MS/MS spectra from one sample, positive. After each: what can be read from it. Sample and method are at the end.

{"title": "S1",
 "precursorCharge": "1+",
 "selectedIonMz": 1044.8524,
 "msms": [[89.060,100],[85.102,31,"C6H13+"],[131.107,19,"C7H15O2+"],[97.102,11,"C7H13+"],[313.311,11,"C20H41O2+"],[87.045,10,"C4H7O2+"],[371.352,9,"C23H47O3+"],[117.091,8,"C6H13O2+"],[83.086,7,"C6H11+"],[111.117,5,"C8H15+"],[147.102,4,"C7H15O3+"],[99.117,4,"C7H15+"],[341.342,4,"C22H45O2+"],[177.113,3],[175.133,3],[107.071,2],[87.081,2],[113.133,2],[129.091,2],[125.133,2]]}
Call: Tentative composition C56H118NO15+. tR 640 s.

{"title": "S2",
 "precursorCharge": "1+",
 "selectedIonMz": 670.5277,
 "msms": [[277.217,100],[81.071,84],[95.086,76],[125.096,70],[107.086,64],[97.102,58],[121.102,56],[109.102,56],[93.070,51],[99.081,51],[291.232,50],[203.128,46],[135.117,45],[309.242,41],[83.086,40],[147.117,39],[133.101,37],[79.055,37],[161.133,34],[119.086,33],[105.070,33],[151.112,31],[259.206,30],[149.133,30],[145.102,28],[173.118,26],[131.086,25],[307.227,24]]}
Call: Candidate ion formulas, none certain: C38H72NO8+ (score 0.51, explains 100%). The first would be C38H71NO8 as [M+H]+. Assuming C38H72NO8+: assigned ions: 309.242 C19H33O3+, 307.227 C19H31O3+, 291.232 C19H31O2+, 277.217 C18H29O2+, 259.206 C18H27O+, 203.128 C10H19O4+, 173.118 C9H17O3+, 161.133 C12H17+, 151.112 C10H15O+, 149.133 C11H17+, 147.117 C11H15+, 145.102 C11H13+, 135.117 C10H15+, 133.101 C10H13+, 131.086 C10H11+, 125.096 C8H13O+, 121.102 C9H13+, 119.086 C9H11+, 109.102 C8H13+, 107.086 C8H11+, 105.070 C8H9+, 99.081 C6H11O+, 97.102 C7H13+, 95.086 C7H11+, 93.070 C7H9+, 83.086 C6H11+, 81.071 C6H9+, 79.055 C6H7+. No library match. tR 628 s.

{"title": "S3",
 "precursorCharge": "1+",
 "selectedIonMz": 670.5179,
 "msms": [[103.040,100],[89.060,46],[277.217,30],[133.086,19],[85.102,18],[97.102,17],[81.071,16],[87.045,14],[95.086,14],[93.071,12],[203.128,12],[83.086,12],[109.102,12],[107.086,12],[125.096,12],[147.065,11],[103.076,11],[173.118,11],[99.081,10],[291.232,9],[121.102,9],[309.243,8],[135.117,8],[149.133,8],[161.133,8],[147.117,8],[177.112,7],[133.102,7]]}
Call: By mass alone: 161.133 C12H17+, 149.133 C11H17+, 147.117 C11H15+, 135.117 C10H15+, 133.102 C10H13+, 125.096 C8H13O+, 121.102 C9H13+, 109.102 C8H13+, 107.086 C8H11+, 103.076 C5H11O2+, 103.040 C4H7O3+, 99.081 C6H11O+, 97.102 C7H13+, 95.086 C7H11+, 93.071 C7H9+, 89.060 C4H9O2+, 87.045 C4H7O2+, 85.102 C6H13+, 83.086 C6H11+, 81.071 C6H9+. Often a marker: 89.060 (polyethylene glycol unit); isomers are possible. No confident formula. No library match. tR 635 s.

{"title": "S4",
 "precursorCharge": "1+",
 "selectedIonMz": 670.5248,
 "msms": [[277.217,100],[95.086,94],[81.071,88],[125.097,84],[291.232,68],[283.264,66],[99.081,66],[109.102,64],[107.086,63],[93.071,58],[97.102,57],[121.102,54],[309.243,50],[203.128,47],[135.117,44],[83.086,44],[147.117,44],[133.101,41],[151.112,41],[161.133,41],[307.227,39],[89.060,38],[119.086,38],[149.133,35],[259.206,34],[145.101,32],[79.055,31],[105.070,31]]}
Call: Candidate ion formulas, none certain: C38H72NO8+ (score 0.80, explains 100%). The first would be C38H71NO8 as [M+H]+. Assuming C38H72NO8+: fragment formulas: 309.243 C19H33O3+, 307.227 C19H31O3+, 291.232 C19H31O2+, 283.264 C18H35O2+, 277.217 C18H29O2+, 259.206 C18H27O+, 203.128 C10H19O4+, 161.133 C12H17+, 151.112 C10H15O+, 149.133 C11H17+, 147.117 C11H15+, 145.101 C11H13+, 135.117 C10H15+, 133.101 C10H13+, 125.097 C8H13O+, 121.102 C9H13+, 119.086 C9H11+, 109.102 C8H13+, 107.086 C8H11+, 105.070 C8H9+, 99.081 C6H11O+, 97.102 C7H13+, 95.086 C7H11+, 93.071 C7H9+, 83.086 C6H11+, 81.071 C6H9+, 79.055 C6H7+. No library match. tR 625 s.

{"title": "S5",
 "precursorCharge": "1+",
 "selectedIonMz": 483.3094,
 "msms": [[155.011,100,"C3H8O5P+"],[98.985,50,"H4O4P+"],[173.021,14,"C3H10O6P+"],[229.047,13,"C6H14O7P+"],[97.102,7,"C7H13+"],[83.086,6,"C6H11+"],[95.086,3],[111.117,3],[81.071,3],[109.102,2]]}
Call: A weak lead: LPG O-17:1, C23H47O8P, [M+H]+. tR 606 s.

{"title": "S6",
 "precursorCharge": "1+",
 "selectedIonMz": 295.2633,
 "msms": [[245.227,100,"C18H29+ (loss of CH6O2)"],[263.237,81,"C18H31O+ (loss of CH4O)"],[95.086,71,"C7H11+"],[81.071,68,"C6H9+"],[97.102,65,"C7H13+"],[83.086,62,"C6H11+"],[109.102,51,"C8H13+"],[133.101,42,"C10H13+"],[121.102,35,"C9H13+"],[147.117,35,"C11H15+"],[161.133,34,"C12H17+"],[149.133,32,"C11H17+"],[135.117,32,"C10H15+"],[119.086,30,"C9H11+"],[107.086,28,"C8H11+"],[123.117,28,"C9H15+"],[111.117,27,"C8H15+"],[175.148,25],[163.148,24,"C12H19+"],[93.070,24,"C7H9+"],[105.070,21,"C8H9+"],[189.164,19],[91.055,15,"C7H7+"],[97.065,14,"C6H9O+"],[137.133,14,"C10H17+"],[151.112,13,"C10H15O+"],[137.096,13,"C9H13O+"],[165.128,12,"C11H17O+"]]}
Call: A weak lead: FA 18:1;O methyl ester, C19H36O3, [M+H-H2O]+. tR 609 s.

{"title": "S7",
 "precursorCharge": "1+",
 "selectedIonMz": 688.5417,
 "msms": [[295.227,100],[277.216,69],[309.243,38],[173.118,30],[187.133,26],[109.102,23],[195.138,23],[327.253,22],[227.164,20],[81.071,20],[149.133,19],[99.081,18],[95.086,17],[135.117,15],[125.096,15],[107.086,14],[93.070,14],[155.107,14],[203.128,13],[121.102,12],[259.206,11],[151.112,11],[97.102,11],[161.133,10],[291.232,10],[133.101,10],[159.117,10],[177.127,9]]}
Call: By mass alone: 161.133 C12H17+, 159.117 C12H15+, 149.133 C11H17+, 135.117 C10H15+, 133.101 C10H13+, 125.096 C8H13O+, 121.102 C9H13+, 109.102 C8H13+, 107.086 C8H11+, 99.081 C6H11O+, 97.102 C7H13+, 95.086 C7H11+, 93.070 C7H9+, 81.071 C6H9+. Candidate ion formulas, none certain: C42H75NO4P+ (score 0.10, explains 100%). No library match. tR 612 s.

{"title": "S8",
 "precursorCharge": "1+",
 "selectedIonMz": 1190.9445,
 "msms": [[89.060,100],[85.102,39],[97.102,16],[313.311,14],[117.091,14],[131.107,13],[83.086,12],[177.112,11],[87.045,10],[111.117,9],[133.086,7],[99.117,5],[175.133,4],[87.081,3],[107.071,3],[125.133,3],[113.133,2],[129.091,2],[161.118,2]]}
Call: By mass alone: 131.107 C7H15O2+, 117.091 C6H13O2+, 111.117 C8H15+, 99.117 C7H15+, 97.102 C7H13+, 89.060 C4H9O2+, 87.045 C4H7O2+, 85.102 C6H13+, 83.086 C6H11+. Often a marker: 89.060 (polyethylene glycol unit); isomers are possible. No confident formula. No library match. tR 642 s.

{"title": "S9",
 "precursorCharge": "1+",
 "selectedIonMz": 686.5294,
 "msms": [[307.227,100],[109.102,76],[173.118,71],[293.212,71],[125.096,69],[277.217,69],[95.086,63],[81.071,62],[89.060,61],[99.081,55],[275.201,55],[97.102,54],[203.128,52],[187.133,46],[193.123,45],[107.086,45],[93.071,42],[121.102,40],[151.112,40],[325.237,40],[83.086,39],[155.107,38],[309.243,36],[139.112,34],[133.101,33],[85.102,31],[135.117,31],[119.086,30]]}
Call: By mass alone: 139.112 C9H15O+, 135.117 C10H15+, 133.101 C10H13+, 125.096 C8H13O+, 121.102 C9H13+, 119.086 C9H11+, 109.102 C8H13+, 107.086 C8H11+, 99.081 C6H11O+, 97.102 C7H13+, 95.086 C7H11+, 93.071 C7H9+, 89.060 C4H9O2+, 85.102 C6H13+, 83.086 C6H11+, 81.071 C6H9+. Often a marker: 89.060 (polyethylene glycol unit); isomers are possible. No confident formula. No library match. tR 622 s.

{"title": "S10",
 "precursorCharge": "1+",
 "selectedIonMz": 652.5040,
 "msms": [[103.040,100,"C4H7O3+"],[89.060,40],[97.102,31,"C7H13+"],[95.086,22,"C7H11+"],[133.086,22],[83.086,22,"C6H11+"],[81.071,20,"C6H9+"],[109.102,16,"C8H13+"],[87.045,15,"C4H7O2+"],[111.117,14,"C8H15+"],[147.065,11,"C6H11O4+"],[103.076,10,"C5H11O2+"],[125.096,9,"C8H13O+"],[177.113,8],[107.086,8,"C8H11+"],[123.117,7,"C9H15+"],[131.071,7,"C6H11O3+"],[93.070,7,"C7H9+"],[135.117,6,"C10H15+"],[121.102,6,"C9H13+"],[85.102,5,"C6H13+"],[117.091,5,"C6H13O2+"],[79.055,5,"C6H7+"],[235.118,5,"C10H19O6+"],[125.133,4,"C9H17+"],[133.101,4,"C10H13+"],[131.086,4,"C10H11+"],[137.133,4]]}
Call: C34H70NO10+; most likely C34H66O10 as [M+NH4]+. No structure assigned. Class: Carboxylic acids and derivatives. tR 640 s.
Structure candidates for C34H66O10 [M+NH4]+, most likely first: 0.21 CCCCCCCCC=CCCCCCCCCOCCOCCOCCOCCOCCOCCOCCOCC(=O)O (in silico); 0.79 other

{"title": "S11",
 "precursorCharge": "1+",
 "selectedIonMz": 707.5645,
 "msms": [[279.232,100,"C18H31O2+"],[297.243,54,"C18H33O3+"],[357.279,43,"C24H37O2+"],[81.071,22,"C6H9+"],[95.086,20,"C7H11+"],[109.102,15,"C8H13+"],[261.222,13,"C18H29O+"],[149.133,11,"C11H17+"],[123.117,11,"C9H15+"],[121.102,9,"C9H13+"],[135.117,9,"C10H15+"],[147.117,8,"C11H15+"],[113.097,8,"C7H13O+"],[161.133,8,"C12H17+"],[133.101,8,"C10H13+"],[315.253,8,"C18H35O4+"],[243.211,7,"C18H27+"],[107.086,7,"C8H11+"],[137.133,7,"C10H17+"],[215.180,7,"C16H23+"],[355.264,6,"C24H35O2+"],[93.070,6,"C7H9+"],[163.148,6,"C12H19+"],[195.138,6,"C12H19O2+"],[339.269,5,"C24H35O+"],[159.117,5,"C12H15+"],[247.170,5,"C16H23O2+"],[83.086,5,"C6H11+"]]}
Call: Tentatively CCC=CCC=CCC=CCC=CCCCCCCCCC(=O)OC1CCC2(C)C(CCC3C2CC(O)C2(C)C(C(C)CCC(=O)O)CCC32)C1 or a related isomer (C46H74O5, [M+H]+). tR 610 s.
Structure candidates, most likely first: 0.20 CCC=CCC=CCC=CCC=CCCCCCCCCC(=O)OC1CCC2(C)C(CCC3C2CC(O)C2(C)C(C(C)CCC(=O)O)CCC32)C1 as [M+H]+; 0.11 cholic acid-C22:3, CCC=CCC=CCC=CCCCCCCCCCCCC(=O)OC1CCC2(C)C(C1)CC(O)C1C2CC(O)C2(C)C(C(C)CCC(=O)O)CCC12 as [M+H-H2O]+; 0.69 other

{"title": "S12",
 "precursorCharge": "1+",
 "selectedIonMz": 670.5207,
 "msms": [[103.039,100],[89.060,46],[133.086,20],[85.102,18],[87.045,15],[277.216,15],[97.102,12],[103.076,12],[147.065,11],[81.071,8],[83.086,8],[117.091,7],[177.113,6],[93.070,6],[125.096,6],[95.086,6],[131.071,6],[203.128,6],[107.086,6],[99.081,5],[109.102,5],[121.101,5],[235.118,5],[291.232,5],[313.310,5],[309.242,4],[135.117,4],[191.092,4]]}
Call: By mass alone: 125.096 C8H13O+, 117.091 C6H13O2+, 109.102 C8H13+, 107.086 C8H11+, 103.076 C5H11O2+, 103.039 C4H7O3+, 99.081 C6H11O+, 97.102 C7H13+, 95.086 C7H11+, 93.070 C7H9+, 89.060 C4H9O2+, 87.045 C4H7O2+, 85.102 C6H13+, 83.086 C6H11+, 81.071 C6H9+. Often a marker: 89.060 (polyethylene glycol unit); isomers are possible. No confident formula. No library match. tR 634 s.

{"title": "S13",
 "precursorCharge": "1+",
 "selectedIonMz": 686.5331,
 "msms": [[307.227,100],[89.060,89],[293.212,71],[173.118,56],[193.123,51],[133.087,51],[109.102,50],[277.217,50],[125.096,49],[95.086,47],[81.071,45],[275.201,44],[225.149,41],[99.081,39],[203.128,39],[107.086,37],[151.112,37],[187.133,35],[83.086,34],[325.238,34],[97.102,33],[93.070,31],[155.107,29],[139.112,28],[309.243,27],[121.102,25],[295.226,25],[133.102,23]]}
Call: By mass alone: 173.118 C9H17O3+, 133.102 C10H13+, 133.087 C6H13O3+, 125.096 C8H13O+, 121.102 C9H13+, 109.102 C8H13+, 107.086 C8H11+, 99.081 C6H11O+, 97.102 C7H13+, 95.086 C7H11+, 93.070 C7H9+, 89.060 C4H9O2+, 83.086 C6H11+, 81.071 C6H9+. Often a marker: 133.087 (polyethylene glycol unit), 89.060 (polyethylene glycol unit); isomers are possible. No confident formula. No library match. tR 627 s.

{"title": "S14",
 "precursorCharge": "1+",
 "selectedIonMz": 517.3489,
 "msms": [[517.350,100,"precursor"],[261.146,32,"C14H22NaO3+"],[331.225,10,"C19H32NaO3+"],[165.089,6,"C8H14NaO2+"],[275.162,6,"C15H24NaO3+"],[404.254,6,"C22H37NaO5+•"],[219.136,5,"C12H20NaO2+"],[282.279,4],[318.217,4],[222.123,3],[219.174,2,"C15H23O+"],[303.193,2,"C17H28NaO3+"],[149.094,2,"C8H14NaO+"],[262.154,2],[205.120,2,"C11H18NaO2+"],[96.019,2],[405.262,2,"C22H38NaO5+"],[247.131,2,"C13H20NaO3+"],[180.112,2],[299.306,2],[235.131,1,"C12H20NaO3+"],[289.178,1,"C16H26NaO3+"],[317.209,1],[207.099,1],[189.125,1],[180.076,1],[293.173,1],[179.068,1]]}
Call: Tentative composition C29H50NaO6+. This ion alone may not settle the call. tR 628 s.

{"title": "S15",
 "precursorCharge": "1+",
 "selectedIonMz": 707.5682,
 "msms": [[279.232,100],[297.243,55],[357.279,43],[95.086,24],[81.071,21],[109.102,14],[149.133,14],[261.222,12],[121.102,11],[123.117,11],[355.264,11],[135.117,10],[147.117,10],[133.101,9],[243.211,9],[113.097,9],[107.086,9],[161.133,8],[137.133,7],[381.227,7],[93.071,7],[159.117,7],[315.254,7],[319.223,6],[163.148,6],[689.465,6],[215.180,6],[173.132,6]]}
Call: Candidate ion formulas, none certain: C39H79O10+ (score 0.84, explains 100%). The first would be C39H78O10 as [M+H]+. Assuming C39H79O10+: main product ions: 381.227 C21H33O6+, 357.279 C24H37O2+, 355.264 C24H35O2+, 315.254 C18H35O4+, 297.243 C18H33O3+, 279.232 C18H31O2+, 261.222 C18H29O+, 243.211 C18H27+, 215.180 C16H23+, 173.132 C13H17+, 163.148 C12H19+, 161.133 C12H17+, 159.117 C12H15+, 149.133 C11H17+, 147.117 C11H15+, 137.133 C10H17+, 135.117 C10H15+, 133.101 C10H13+, 123.117 C9H15+, 121.102 C9H13+, 113.097 C7H13O+, 109.102 C8H13+, 107.086 C8H11+, 95.086 C7H11+, 93.071 C7H9+, 81.071 C6H9+. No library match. tR 611 s.

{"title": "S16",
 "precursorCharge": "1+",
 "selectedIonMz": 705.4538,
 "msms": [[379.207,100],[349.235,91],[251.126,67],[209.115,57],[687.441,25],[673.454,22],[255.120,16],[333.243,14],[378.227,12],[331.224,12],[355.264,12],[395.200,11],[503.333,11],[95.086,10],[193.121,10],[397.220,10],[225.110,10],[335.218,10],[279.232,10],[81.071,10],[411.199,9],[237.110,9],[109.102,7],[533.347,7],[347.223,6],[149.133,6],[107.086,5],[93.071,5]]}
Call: By mass alone: 149.133 C11H17+, 109.102 C8H13+, 107.086 C8H11+, 95.086 C7H11+, 93.071 C7H9+, 81.071 C6H9+. No confident formula. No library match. tR 628 s.

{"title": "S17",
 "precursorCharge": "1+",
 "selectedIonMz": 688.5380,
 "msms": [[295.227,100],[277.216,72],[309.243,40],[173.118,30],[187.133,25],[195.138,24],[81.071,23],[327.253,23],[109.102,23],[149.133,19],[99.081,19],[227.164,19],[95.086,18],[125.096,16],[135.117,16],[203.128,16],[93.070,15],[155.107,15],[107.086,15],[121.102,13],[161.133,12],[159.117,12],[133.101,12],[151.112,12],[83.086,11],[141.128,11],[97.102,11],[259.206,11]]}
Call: Candidate ion formulas, none certain: C38H74NO9+ (score 0.55, explains 100%). The first would be C38H73NO9 as [M+H]+. Assuming C38H74NO9+: assigned ions: 327.253 C19H35O4+, 309.243 C19H33O3+, 295.227 C18H31O3+, 277.216 C18H29O2+, 259.206 C18H27O+, 227.164 C13H23O3+, 203.128 C10H19O4+, 195.138 C12H19O2+, 187.133 C10H19O3+, 173.118 C9H17O3+, 161.133 C12H17+, 159.117 C12H15+, 155.107 C9H15O2+, 151.112 C10H15O+, 149.133 C11H17+, 141.128 C9H17O+, 135.117 C10H15+, 133.101 C10H13+, 125.096 C8H13O+, 121.102 C9H13+, 109.102 C8H13+, 107.086 C8H11+, 99.081 C6H11O+, 97.102 C7H13+, 95.086 C7H11+, 93.070 C7H9+, 83.086 C6H11+, 81.071 C6H9+. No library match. tR 612 s.

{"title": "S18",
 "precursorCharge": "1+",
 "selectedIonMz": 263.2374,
 "msms": [[263.237,100,"precursor"],[245.227,58,"C18H29+ (loss of H2O)"],[95.086,55,"C7H11+"],[81.071,53,"C6H9+"],[109.102,38,"C8H13+"],[123.117,21,"C9H15+"],[133.101,20,"C10H13+"],[121.102,19,"C9H13+"],[161.133,16,"C12H17+"],[149.133,16,"C11H17+"],[147.117,16,"C11H15+"],[135.117,15,"C10H15+"],[107.086,14,"C8H11+"],[93.071,14,"C7H9+"],[119.086,14,"C9H11+"],[163.148,14,"C12H19+"],[175.148,12,"C13H19+ (loss of C5H12O)"],[165.164,9,"C12H21+ (loss of C6H10O)"],[79.055,9,"C6H7+"],[137.133,9,"C10H17+"],[189.164,9,"C14H21+ (loss of C4H10O)"],[105.070,9,"C8H9+"],[83.086,9,"C6H11+"],[91.055,8,"C7H7+"],[179.180,7,"C13H23+ (loss of C5H8O)"],[97.102,6,"C7H13+"],[151.148,6,"C11H19+"],[99.081,4,"C6H11O+"]]}
Call: Composition C18H31O+; not identified further. tR 618 s.

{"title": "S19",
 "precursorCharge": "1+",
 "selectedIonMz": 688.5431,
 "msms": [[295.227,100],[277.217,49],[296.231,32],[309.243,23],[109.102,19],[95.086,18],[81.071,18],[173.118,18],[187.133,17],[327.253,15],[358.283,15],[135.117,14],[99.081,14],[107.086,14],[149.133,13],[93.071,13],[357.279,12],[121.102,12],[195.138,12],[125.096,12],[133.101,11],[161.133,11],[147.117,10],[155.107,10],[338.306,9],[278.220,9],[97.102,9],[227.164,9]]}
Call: By mass alone: 161.133 C12H17+, 149.133 C11H17+, 147.117 C11H15+, 135.117 C10H15+, 133.101 C10H13+, 125.096 C8H13O+, 121.102 C9H13+, 109.102 C8H13+, 107.086 C8H11+, 99.081 C6H11O+, 97.102 C7H13+, 95.086 C7H11+, 93.071 C7H9+, 81.071 C6H9+. No confident formula. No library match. tR 617 s.

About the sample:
Source: Mus musculus
Instrument: Q Exactive
Preparation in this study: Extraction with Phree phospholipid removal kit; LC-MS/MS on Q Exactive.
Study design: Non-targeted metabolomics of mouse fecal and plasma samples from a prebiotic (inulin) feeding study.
Treatment: inulin prebiotic
Material: feces
Extract: Phree phospholipid removal kit
Project: Plasma and Fecal Samples
